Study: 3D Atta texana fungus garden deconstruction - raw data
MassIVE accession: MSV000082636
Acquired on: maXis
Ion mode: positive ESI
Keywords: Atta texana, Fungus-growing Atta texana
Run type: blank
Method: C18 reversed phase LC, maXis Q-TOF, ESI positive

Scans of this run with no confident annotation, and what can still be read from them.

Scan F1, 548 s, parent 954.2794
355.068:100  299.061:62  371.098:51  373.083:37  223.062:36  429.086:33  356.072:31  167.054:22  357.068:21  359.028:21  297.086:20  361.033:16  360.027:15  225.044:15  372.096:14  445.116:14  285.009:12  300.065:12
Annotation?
Likely siloxane background ion. A better scan would help confirm this.

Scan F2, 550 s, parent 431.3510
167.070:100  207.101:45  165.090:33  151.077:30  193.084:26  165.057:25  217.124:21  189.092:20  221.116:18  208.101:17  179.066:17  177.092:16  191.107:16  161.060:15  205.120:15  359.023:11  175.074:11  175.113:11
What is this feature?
Best ion formula, uncertain: C28H47O3+. A better scan would help confirm this.

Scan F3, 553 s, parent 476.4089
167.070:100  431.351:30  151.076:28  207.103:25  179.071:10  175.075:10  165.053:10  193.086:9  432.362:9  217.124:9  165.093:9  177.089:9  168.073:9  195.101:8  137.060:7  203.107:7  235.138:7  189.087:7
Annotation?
Best ion formula, uncertain: C30H54NO3+. A better scan would help confirm this.
Peaks: m/z 431.351 C28H47O3+ (loss of C2H7N); m/z 203.107 C13H15O2+; m/z 195.101 C11H15O3+; m/z 193.086 C11H13O3+; m/z 179.071 C10H11O3+; m/z 175.075 C11H11O2+; m/z 167.070 C9H11O3+; m/z 151.076 C9H11O2+; m/z 137.060 C8H9O2+

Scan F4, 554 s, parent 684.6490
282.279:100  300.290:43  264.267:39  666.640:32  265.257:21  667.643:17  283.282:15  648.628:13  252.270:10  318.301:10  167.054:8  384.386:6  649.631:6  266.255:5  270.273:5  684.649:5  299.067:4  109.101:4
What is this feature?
A weak lead: Cer 42:0;O4, C42H85NO5, [M+H]+.
Peaks: m/z 684.649 C42H86NO5+ precursor; m/z 666.640 C42H84NO4+ (loss of H2O); m/z 648.628 C42H82NO3+ (loss of 2 H2O); m/z 318.301 C18H40NO3+; m/z 300.290 C18H38NO2+; m/z 282.279 C18H36NO+; m/z 264.267 C18H34N+; m/z 252.270 C17H34N+; m/z 109.101 C8H13+

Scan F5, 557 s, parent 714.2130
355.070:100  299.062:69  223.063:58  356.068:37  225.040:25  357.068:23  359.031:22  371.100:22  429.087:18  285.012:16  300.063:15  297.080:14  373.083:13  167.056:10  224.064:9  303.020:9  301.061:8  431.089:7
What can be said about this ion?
Likely siloxane background ion.

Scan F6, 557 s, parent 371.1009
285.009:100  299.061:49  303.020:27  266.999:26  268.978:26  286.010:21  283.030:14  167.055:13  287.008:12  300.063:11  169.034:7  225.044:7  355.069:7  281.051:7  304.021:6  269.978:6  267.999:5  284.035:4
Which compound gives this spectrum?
Likely siloxane background ion.

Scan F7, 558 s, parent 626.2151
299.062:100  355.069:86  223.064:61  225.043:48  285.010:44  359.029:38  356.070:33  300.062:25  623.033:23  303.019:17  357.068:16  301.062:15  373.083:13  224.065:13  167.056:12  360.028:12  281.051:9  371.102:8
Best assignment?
Likely siloxane background ion.

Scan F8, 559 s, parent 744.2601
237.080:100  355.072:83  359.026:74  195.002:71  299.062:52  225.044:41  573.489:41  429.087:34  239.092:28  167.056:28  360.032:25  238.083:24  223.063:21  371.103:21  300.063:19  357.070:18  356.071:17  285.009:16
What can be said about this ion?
Likely siloxane background ion.

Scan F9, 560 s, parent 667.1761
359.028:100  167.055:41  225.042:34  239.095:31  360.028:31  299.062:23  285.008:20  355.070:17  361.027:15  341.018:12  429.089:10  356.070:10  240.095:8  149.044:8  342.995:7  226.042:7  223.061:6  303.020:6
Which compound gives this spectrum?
Likely siloxane background ion.

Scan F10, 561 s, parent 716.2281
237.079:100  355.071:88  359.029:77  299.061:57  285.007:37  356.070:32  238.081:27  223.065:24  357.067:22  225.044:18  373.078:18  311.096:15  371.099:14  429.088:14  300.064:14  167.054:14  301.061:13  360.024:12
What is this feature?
Likely siloxane background ion.

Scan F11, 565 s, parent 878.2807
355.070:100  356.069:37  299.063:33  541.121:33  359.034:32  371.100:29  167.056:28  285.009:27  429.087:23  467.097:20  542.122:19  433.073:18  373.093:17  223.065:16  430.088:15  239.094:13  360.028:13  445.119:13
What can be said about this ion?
Likely siloxane background ion.

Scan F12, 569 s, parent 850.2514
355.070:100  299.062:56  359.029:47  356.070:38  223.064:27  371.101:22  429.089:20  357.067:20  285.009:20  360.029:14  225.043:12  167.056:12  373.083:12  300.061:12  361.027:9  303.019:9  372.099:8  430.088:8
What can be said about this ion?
Likely siloxane background ion.

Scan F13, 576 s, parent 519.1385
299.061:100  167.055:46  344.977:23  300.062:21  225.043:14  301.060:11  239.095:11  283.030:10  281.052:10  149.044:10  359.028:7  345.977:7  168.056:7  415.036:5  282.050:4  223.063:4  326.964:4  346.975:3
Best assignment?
Likely siloxane background ion.

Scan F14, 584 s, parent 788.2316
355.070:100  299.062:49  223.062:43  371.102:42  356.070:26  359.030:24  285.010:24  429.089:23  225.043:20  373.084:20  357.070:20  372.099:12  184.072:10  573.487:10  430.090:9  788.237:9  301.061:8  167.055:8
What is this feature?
Likely siloxane background ion.

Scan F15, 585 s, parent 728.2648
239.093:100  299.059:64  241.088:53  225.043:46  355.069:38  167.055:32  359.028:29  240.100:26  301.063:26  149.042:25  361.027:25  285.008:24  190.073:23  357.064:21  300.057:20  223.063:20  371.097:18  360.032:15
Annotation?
Likely siloxane background ion.

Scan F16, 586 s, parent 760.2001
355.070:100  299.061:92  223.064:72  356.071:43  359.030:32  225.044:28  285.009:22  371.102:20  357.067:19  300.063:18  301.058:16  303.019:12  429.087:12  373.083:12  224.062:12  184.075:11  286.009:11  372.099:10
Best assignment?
Likely siloxane background ion.

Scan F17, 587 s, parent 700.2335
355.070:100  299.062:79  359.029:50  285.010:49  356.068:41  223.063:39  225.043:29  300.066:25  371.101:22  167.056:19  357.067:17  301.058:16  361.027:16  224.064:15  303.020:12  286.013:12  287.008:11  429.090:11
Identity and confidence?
Likely siloxane background ion.

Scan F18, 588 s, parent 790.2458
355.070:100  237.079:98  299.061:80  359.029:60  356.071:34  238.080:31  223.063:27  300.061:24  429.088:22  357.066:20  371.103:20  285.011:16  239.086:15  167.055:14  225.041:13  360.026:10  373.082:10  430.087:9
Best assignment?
Likely siloxane background ion.

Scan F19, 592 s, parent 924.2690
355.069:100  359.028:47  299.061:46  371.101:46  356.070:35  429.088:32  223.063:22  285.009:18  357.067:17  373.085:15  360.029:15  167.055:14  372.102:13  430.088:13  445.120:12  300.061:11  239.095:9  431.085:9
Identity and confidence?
Likely siloxane background ion.

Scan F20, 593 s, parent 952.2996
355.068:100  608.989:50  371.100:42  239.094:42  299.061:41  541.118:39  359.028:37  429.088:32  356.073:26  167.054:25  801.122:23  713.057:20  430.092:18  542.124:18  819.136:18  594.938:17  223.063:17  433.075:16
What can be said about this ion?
Likely siloxane background ion. A better scan would help confirm this.

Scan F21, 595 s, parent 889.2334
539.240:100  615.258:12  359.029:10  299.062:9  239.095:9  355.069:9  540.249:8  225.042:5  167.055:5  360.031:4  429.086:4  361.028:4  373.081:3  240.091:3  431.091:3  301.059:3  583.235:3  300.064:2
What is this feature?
Likely siloxane background ion. A better scan would help confirm this.

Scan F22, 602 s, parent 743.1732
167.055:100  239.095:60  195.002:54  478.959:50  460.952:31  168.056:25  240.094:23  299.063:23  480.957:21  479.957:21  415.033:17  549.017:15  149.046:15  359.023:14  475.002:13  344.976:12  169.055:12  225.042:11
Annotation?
Likely siloxane background ion.

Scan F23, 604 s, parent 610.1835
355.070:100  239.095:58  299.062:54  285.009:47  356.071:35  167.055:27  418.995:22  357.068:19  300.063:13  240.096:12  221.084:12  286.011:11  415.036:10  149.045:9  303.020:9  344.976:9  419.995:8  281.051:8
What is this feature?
Likely siloxane background ion. A better scan would help confirm this.

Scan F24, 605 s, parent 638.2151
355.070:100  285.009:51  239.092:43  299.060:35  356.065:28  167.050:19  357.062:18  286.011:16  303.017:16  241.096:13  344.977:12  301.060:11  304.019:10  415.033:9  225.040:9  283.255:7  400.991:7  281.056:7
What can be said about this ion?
Likely siloxane background ion. A better scan would help confirm this.

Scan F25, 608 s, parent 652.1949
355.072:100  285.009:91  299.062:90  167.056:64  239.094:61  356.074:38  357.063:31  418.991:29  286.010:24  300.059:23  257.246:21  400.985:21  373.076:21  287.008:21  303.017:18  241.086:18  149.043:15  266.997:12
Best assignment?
Likely siloxane background ion.
